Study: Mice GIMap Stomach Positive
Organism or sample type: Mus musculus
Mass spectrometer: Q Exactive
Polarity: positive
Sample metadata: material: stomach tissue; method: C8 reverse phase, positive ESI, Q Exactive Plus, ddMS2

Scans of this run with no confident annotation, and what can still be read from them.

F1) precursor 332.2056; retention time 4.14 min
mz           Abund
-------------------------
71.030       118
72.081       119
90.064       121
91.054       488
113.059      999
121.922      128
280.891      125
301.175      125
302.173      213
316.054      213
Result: Fragments with one fitting formula: 113.059 C6H9O2+, 91.054 C7H7+, 72.081 C4H10N+. Possible markers: 91.054 (benzyl or tropylium). Candidate ion formulas, none certain: C16H30NO6+ (43% of fragment height). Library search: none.

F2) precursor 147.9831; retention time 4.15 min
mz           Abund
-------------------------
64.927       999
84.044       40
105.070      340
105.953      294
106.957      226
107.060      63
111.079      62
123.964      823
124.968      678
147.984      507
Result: Likely inorganic or metal-containing ion.

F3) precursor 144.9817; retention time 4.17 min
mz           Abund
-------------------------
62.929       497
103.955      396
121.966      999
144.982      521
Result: Likely inorganic or metal-containing ion.

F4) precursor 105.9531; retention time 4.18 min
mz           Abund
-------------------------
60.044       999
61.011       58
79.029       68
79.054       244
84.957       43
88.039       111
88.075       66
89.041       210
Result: No formula scored well. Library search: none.

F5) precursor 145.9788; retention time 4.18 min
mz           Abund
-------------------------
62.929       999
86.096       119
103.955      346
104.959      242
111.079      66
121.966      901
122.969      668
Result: Likely inorganic or metal-containing ion.

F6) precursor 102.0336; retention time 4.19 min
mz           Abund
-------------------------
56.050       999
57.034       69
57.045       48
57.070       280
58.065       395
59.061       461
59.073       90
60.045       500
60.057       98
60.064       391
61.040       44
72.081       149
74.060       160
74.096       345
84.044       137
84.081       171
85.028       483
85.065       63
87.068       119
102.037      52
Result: No formula scored well. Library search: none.

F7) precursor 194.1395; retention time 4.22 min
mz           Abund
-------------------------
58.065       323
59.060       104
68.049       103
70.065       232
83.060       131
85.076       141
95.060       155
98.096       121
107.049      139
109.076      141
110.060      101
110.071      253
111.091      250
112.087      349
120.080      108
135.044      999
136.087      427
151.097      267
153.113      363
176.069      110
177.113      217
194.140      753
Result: Best ion formula, uncertain: C9H16N5+.
Peaks: 58.065 = C3H8N+; 59.060 = C2H7N2+; 68.049 = C4H6N+; 70.065 = C4H8N+; 83.060 = C4H7N2+; 85.076 = C4H9N2+; 95.060 = C5H7N2+ (loss of C4H9N3); 98.096 = C6H12N+ (loss of C3H4N4); 109.076 = C6H9N2+ (loss of C3H7N3); 110.071 = C5H8N3+ (loss of C4H8N2); 111.091 = C6H11N2+ (loss of C3H5N3); 112.087 = C5H10N3+ (loss of C4H6N2); 136.087 = C7H10N3+ (loss of C2H6N2); 151.097 = C7H11N4+ (loss of C2H5N); 153.113 = C7H13N4+ (loss of C2H3N); 194.140 = C9H16N5+ precursor

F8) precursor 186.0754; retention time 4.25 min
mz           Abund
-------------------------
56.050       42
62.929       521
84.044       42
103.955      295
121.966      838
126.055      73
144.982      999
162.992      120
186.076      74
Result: Best ion formula, uncertain: C8H12NO4+. Some main peaks are unassigned, so the spectrum may be mixed.
